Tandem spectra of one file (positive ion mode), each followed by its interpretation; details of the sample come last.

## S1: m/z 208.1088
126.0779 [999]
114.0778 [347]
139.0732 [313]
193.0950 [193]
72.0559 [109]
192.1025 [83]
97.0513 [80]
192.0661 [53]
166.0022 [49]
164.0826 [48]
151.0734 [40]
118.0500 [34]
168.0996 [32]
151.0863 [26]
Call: Low-mass fragments fit 72.0559 C2H6N3+. Retention time: 337 s.

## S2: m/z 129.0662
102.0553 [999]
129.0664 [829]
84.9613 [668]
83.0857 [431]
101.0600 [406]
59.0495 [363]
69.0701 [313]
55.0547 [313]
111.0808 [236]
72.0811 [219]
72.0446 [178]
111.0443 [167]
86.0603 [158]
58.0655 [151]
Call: Likely formula C5H8N2O2 ([M+H]+, ion C5H9N2O2+). Retention time: 378 s.

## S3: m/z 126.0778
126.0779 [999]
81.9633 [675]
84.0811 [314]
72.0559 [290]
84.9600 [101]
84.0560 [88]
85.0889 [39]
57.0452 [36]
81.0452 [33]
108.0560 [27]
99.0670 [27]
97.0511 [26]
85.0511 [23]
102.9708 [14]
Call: Composition C4H8N5+; not identified further. Possibly formed in the source. Retention time: 333 s.

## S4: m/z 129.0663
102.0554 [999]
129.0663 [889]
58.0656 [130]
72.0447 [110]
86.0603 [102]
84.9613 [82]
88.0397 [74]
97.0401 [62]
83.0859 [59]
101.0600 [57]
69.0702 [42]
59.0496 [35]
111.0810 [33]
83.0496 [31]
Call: Likely formula C5H8N2O2 ([M+H]+, ion C5H9N2O2+). Retention time: 338 s.
Fragment ions: 58.0656 C3H8N+ | 72.0447 C3H6NO+ | 86.0603 C4H8NO+ | 88.0397 C3H6NO2+ | 97.0401 C4H5N2O+ | 102.0554 C4H8NO2+ | 129.0663 precursor

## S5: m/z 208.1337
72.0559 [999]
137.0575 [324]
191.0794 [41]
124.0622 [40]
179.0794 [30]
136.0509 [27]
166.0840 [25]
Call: Composition C12H18NO2+; not identified further. This scan alone may not settle the call. Retention time: 380 s.

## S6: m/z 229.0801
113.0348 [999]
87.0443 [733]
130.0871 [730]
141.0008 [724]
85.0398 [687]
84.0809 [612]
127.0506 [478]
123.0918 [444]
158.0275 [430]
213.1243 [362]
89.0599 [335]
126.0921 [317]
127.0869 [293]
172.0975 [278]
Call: Low-mass fragments fit 130.0871 C6H12NO2+, 127.0869 C6H11N2O+, 123.0918 C7H11N2+, 89.0599 C4H9O2+, 87.0443 C4H7O2+, 85.0398 C3H5N2O+, 84.0809 C5H10N+. Formula candidates: C7H14N2NaO5+ (score 0.09, explains 61%). Retention time: 346 s.

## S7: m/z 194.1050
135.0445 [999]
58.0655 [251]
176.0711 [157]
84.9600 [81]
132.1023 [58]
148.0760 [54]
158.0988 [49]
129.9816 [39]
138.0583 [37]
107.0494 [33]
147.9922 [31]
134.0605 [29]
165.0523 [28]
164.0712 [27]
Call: Low-mass fragments fit 58.0655 C3H8N+. Retention time: 391 s.

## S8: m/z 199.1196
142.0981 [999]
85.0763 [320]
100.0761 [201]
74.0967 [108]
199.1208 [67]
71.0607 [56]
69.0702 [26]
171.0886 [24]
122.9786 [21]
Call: Likely Mebicar, CN1C(=O)N(C)C2C1N(C)C(=O)N2C (C8H14N4O2, [M+H]+). Likely class: Azolidines. Retention time: 344 s.
Fragment ions: 71.0607 C3H7N2+ | 74.0967 C4H12N+ | 85.0763 C4H9N2+ | 100.0761 C5H10NO+ | 142.0981 C6H12N3O+ | 199.1208 precursor
Candidates for C8H14N4O2 [M+H]+, with the chance of each: Mebicar, CN1C(=O)N(C)C2C1N(C)C(=O)N2C 0.70 | other 0.30

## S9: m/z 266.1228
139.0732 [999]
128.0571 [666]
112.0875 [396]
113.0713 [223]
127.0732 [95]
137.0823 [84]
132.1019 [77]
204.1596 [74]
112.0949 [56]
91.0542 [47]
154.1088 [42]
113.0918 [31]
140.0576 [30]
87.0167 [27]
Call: Low-mass fragments fit 137.0823 C6H9N4+, 132.1019 C6H14NO2+, 113.0713 C5H9N2O+, 112.0875 C5H10N3+. Retention time: 381 s.

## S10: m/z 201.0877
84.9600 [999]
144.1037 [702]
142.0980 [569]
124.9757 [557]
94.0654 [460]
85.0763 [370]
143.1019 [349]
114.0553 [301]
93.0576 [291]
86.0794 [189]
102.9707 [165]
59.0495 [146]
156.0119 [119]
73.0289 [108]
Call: Composition C8H13N2O4+; not identified further. This scan alone may not settle the call. Some main peaks are unassigned, so the spectrum may be mixed. Retention time: 329 s.

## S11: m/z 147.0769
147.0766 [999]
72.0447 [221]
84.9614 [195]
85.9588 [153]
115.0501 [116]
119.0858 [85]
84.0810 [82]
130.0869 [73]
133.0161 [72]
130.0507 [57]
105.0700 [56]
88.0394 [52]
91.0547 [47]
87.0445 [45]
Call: Likely formula C5H10N2O3 ([M+H]+, ion C5H11N2O3+). Retention time: 379 s.

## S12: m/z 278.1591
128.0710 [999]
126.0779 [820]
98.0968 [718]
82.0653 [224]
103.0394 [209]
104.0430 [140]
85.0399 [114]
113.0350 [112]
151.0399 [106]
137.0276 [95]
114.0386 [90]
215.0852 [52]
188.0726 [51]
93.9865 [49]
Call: Low-mass fragments fit 128.0710 C6H10NO2+, 113.0350 C4H5N2O2+, 103.0394 C4H7O3+, 98.0968 C6H12N+, 85.0399 C3H5N2O+, 82.0653 C5H8N+. Retention time: 366 s.

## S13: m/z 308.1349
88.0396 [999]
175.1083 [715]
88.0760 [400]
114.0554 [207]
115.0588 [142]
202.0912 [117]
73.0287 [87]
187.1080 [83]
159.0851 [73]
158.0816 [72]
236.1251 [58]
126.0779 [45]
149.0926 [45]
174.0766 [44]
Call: Ion formula probably C12H22NO8+. Retention time: 400 s.
Fragment ions: 73.0287 C3H5O2+ | 88.0396 C3H6NO2+ | 88.0760 C4H10NO+ | 114.0554 C5H8NO2+ | 158.0816 C7H12NO3+ | 174.0766 C7H12NO4+

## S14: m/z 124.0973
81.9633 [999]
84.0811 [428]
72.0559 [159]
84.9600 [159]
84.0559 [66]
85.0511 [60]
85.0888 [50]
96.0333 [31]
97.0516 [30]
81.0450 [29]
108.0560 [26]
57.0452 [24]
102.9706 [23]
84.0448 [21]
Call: Not annotated. Retention time: 328 s.

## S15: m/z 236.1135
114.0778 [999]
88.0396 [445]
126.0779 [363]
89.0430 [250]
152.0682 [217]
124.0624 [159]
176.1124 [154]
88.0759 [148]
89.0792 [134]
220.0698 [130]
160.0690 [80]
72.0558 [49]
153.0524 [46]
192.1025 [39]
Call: Ion formula probably C9H18NO6+. This scan alone may not settle the call. Some main peaks are unassigned, so the spectrum may be mixed. Retention time: 379 s.

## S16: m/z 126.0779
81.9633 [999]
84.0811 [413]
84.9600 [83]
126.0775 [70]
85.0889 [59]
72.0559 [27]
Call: Ion formula probably C4H8N5+. This spectrum alone may not be enough to confirm it. Some main peaks are unassigned, so the spectrum may be mixed. Retention time: 391 s.

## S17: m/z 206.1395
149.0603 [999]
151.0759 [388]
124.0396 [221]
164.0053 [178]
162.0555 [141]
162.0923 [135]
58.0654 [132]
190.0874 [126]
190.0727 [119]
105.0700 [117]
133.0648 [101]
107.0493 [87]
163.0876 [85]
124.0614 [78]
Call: Low-mass fragments fit 133.0648 C9H9O+, 58.0654 C3H8N+. Retention time: 356 s.

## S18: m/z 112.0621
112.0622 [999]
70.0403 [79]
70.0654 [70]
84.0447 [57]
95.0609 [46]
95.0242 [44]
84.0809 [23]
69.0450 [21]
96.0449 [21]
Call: Tentatively 1,3,5-Triazine-2,4-diamine, Nc1ncnc(N)n1 (C3H5N5, [M+H]+). Retention time: 358 s.

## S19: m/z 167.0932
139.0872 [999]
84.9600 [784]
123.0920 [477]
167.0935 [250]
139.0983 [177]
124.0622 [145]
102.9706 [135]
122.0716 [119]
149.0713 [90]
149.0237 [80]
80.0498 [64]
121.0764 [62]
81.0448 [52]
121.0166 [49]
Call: Ion formula probably C7H11N4O+. Retention time: 401 s.

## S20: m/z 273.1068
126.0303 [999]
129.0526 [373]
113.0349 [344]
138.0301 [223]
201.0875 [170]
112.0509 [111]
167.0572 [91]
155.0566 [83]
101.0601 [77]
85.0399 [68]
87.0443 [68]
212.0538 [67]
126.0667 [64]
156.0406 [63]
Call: Likely formula C9H18N2O6 ([M+Na]+, ion C9H18N2NaO6+). Likely class: Carboxylic acids and derivatives. This scan alone may not settle the call. Retention time: 382 s.
Fragment ions: 85.0399 C3H5N2O+ | 87.0443 C4H7O2+ | 101.0601 C5H9O2+ | 113.0349 C4H5N2O2+ | 129.0526 C4H10NaO3+ | 201.0875 C8H13N2O4+ | 212.0538 C7H11NNaO5+

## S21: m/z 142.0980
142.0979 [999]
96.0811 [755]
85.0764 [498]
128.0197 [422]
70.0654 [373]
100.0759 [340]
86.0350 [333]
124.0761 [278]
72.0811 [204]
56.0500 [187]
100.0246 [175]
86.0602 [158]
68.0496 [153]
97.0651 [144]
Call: Composition C6H12N3O+; not identified further. Possibly formed in the source. Retention time: 361 s.
Fragment ions: 56.0500 C3H6N+ | 68.0496 C4H6N+ | 70.0654 C4H8N+ | 72.0811 C4H10N+ | 85.0764 C4H9N2+ | 86.0602 C4H8NO+ | 100.0759 C5H10NO+ | 142.0979 precursor

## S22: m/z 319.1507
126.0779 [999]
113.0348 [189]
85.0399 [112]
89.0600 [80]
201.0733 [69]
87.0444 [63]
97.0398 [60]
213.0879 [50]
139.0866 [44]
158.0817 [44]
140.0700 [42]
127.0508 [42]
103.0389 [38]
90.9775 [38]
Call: Low-mass fragments fit 113.0348 C4H5N2O2+, 97.0398 C4H5N2O+, 89.0600 C4H9O2+, 87.0444 C4H7O2+, 85.0399 C3H5N2O+. Retention time: 367 s.

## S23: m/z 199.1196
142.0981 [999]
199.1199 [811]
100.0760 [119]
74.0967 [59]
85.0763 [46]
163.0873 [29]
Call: Tentatively Mebicar, CN1C(=O)N(C)C2C1N(C)C(=O)N2C (C8H14N4O2, [M+H]+). Likely class: Azolidines. Retention time: 407 s.
Fragment ions: 74.0967 C4H12N+ | 85.0763 C4H9N2+ | 100.0760 C5H10NO+ | 142.0981 C6H12N3O+ | 199.1199 precursor
Candidates for C8H14N4O2 [M+H]+, with the chance of each: Mebicar, CN1C(=O)N(C)C2C1N(C)C(=O)N2C 0.69 | other 0.31

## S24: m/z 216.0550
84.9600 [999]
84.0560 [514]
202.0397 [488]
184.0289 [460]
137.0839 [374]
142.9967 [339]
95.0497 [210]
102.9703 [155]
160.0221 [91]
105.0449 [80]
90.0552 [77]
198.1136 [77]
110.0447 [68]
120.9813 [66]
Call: Neutral losses: CH4O to 184.0289. Low-mass fragments fit 105.0449 C6H5N2+, 95.0497 C6H7O+, 90.0552 C3H8NO2+, 84.0560 C3H6N3+. Retention time: 334 s.

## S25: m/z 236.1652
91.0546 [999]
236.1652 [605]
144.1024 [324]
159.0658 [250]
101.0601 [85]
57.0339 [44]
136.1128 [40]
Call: Likely formula C14H22NO2 ([M]+, ion C14H22NO2+). Retention time: 409 s.
Fragment ions: 57.0339 C3H5O+ | 91.0546 C7H7+ | 101.0601 C5H9O2+ | 144.1024 C7H14NO2+ | 236.1652 precursor
Candidates for C14H22NO2 [M]+, with the chance of each: C[N+](C)(CCCCC(=O)O)Cc1ccccc1 (in silico) 0.17 | other 0.83

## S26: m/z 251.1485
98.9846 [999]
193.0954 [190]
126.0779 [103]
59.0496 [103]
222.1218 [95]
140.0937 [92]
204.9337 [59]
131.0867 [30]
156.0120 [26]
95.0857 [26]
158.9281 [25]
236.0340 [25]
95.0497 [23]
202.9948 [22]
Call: Low-mass fragments fit 59.0496 C3H7O+. Retention time: 361 s.

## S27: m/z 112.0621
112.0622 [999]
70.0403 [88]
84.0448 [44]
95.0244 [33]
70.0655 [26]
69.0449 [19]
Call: Likely formula C3H5N5 ([M+H]+, ion C3H6N5+). Retention time: 332 s.

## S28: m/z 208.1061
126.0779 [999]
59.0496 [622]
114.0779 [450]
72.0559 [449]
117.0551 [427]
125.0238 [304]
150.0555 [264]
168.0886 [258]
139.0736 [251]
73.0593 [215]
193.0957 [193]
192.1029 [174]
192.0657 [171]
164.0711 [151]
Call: Low-mass fragments fit 168.0886 C6H10N5O+, 72.0559 C2H6N3+, 59.0496 C3H7O+. Retention time: 370 s.

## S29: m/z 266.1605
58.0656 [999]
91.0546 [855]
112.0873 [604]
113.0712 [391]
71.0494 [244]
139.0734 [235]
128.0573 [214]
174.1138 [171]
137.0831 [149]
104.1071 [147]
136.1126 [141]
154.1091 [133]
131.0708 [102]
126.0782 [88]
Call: Ion formula probably C11H24NO6+. This scan alone may not settle the call. Retention time: 386 s.
Fragment ions: 58.0656 C3H8N+ | 71.0494 C4H7O+ | 91.0546 C7H7+ | 104.1071 C5H14NO+ | 131.0708 C6H11O3+ | 136.1126 C9H14N+ | 137.0831 C8H11NO+• | 174.1138 C8H16NO3+

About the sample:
Acquired on: Q Exactive
Preparation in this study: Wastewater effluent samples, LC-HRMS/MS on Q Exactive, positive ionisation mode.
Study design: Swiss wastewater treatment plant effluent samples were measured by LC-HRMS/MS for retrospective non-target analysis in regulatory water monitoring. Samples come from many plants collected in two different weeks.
Sample metadata: method: positive mode LC-MS/MS Q Exactive; material: wastewater effluent
Project: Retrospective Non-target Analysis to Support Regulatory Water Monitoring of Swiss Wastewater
Tags: wastewater, wastewater effluent
